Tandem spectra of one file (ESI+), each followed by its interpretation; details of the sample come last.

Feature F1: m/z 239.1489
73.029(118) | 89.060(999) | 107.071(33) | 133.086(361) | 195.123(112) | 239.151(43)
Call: Likely pentaethylene glycol, OCCOCCOCCOCCOCCO (C10H22O6, [M+H]+). Confidence 0.87. Observed at 160 s.
Peak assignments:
- 239.151: C10H23O6+ (precursor)
- 195.123: C8H19O5+ (loss of C2H4O)
- 133.086: C6H13O3+ from *CCOCCOCCO
- 89.060: C4H9O2+ from *CCOCCO
- 73.029: C3H5O2+
Possible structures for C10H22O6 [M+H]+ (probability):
- pentaethylene glycol, OCCOCCOCCOCCOCCO, p=0.87
- not listed, p=0.13

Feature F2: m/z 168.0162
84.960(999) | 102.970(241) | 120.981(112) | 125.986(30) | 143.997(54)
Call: Likely inorganic or metal-containing ion. Confidence 0.80. Observed at 151 s.

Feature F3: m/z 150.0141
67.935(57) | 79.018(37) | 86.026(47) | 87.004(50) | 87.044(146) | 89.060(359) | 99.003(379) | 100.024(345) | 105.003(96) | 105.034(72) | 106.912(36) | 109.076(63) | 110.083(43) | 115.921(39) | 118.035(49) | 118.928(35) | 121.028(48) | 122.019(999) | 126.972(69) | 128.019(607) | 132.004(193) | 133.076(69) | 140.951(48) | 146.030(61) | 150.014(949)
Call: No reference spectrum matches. No confident formula. Mass differences fit H2O to 132.004, CO to 122.019. Observed at 161 s.

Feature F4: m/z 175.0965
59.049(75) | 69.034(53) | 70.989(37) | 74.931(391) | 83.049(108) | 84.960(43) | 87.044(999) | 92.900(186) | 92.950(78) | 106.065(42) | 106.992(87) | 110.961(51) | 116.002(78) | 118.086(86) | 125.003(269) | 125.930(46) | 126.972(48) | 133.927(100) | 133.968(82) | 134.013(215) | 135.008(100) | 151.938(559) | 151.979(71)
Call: The ion is C8H15O4+. This scan alone may not settle the call. Some main peaks are unassigned, so the spectrum may be mixed. Observed at 149 s.

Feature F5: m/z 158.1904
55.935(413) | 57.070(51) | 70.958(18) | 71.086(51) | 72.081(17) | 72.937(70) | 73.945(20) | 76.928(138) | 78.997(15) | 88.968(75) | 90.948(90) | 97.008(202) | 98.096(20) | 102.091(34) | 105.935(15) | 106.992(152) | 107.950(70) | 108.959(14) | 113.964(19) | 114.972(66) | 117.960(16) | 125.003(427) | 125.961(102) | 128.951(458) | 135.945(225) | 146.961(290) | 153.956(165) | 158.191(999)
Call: Best ion formula, uncertain: C10H24N+. This spectrum alone may not be enough to confirm it. Some main peaks are unassigned, so the spectrum may be mixed. Observed at 154 s.

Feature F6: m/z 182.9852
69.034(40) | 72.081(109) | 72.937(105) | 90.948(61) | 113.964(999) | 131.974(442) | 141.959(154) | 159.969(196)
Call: Likely inorganic or metal-containing ion. Confidence 0.80. Observed at 150 s.

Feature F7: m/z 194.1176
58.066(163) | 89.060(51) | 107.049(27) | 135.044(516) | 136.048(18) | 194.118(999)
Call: Likely formula C11H16NO2 ([M]+, ion C11H16NO2+). Confidence 0.88. Observed at 147 s.
Peak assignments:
- 194.118: C11H16NO2+ (precursor)
- 135.044: C8H7O2+ (loss of C3H9N)
- 107.049: C7H7O+ (loss of C4H9NO)
- 58.066: C3H8N+
Possible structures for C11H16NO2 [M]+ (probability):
- (4-carboxyphenyl)methyl-trimethylazanium, C[N+](C)(C)Cc1ccc(C(=O)O)cc1, p=0.57
- (3-carboxyphenyl)methyl-trimethylazanium, C[N+](C)(C)Cc1cccc(C(=O)O)c1, p=0.06
- not listed, p=0.37

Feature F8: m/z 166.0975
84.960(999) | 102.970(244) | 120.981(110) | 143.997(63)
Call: Best ion formula, uncertain: C8H12N3O+. This spectrum alone may not be enough to confirm it. Some main peaks are unassigned, so the spectrum may be mixed. Observed at 144 s.

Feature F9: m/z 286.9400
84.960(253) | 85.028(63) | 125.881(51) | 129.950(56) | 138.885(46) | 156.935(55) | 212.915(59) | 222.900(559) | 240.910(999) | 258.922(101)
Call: Likely inorganic or metal-containing ion. Confidence 0.80. Observed at 151 s.

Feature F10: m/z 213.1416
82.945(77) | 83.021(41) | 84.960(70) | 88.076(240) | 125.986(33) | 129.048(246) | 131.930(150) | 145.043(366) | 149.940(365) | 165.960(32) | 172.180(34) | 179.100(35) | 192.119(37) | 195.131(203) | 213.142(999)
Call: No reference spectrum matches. No confident formula. Mass differences fit H2O to 195.131. Observed at 152 s.

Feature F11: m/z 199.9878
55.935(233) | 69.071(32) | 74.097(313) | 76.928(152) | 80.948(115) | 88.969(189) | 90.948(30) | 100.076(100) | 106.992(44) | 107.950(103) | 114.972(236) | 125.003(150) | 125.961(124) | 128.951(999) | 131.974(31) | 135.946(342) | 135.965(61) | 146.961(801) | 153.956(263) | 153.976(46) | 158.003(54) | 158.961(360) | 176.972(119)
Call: Likely inorganic or metal-containing ion. Confidence 0.80. Observed at 154 s.

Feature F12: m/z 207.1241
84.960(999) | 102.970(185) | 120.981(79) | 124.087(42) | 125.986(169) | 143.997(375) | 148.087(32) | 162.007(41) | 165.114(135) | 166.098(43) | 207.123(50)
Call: Best ion formula, uncertain: C10H15N4O+. This spectrum alone may not be enough to confirm it. Some main peaks are unassigned, so the spectrum may be mixed. Observed at 146 s.

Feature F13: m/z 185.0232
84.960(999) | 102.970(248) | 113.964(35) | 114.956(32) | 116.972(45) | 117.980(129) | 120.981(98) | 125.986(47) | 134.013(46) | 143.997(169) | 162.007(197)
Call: Probably not a sample metabolite as such: calcium adduct ion, CaC5H9N2O3+. Confidence 0.93. Observed at 156 s.

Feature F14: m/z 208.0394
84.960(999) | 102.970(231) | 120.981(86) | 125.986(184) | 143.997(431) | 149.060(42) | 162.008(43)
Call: Probably not a sample metabolite as such: calcium adduct ion, CaC7H10N3O2+. Confidence 0.80. Observed at 145 s.

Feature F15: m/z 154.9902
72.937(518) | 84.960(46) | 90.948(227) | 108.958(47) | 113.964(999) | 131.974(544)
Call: Likely inorganic or metal-containing ion. Confidence 0.80. Observed at 158 s.

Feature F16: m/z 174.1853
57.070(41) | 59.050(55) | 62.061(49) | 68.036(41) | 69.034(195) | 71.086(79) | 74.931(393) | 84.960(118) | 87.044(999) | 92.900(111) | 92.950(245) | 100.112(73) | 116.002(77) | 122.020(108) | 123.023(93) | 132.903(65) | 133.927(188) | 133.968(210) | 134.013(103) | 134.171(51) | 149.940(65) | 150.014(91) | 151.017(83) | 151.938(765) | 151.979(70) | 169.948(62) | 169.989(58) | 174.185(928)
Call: Best ion formula, uncertain: C10H24NO+. Some main peaks are unassigned, so the spectrum may be mixed. Observed at 144 s.

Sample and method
Mass spectrometer: Q Exactive
Sample: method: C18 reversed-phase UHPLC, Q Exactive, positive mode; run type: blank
Title: EMP 500 Metabolomics
Keywords: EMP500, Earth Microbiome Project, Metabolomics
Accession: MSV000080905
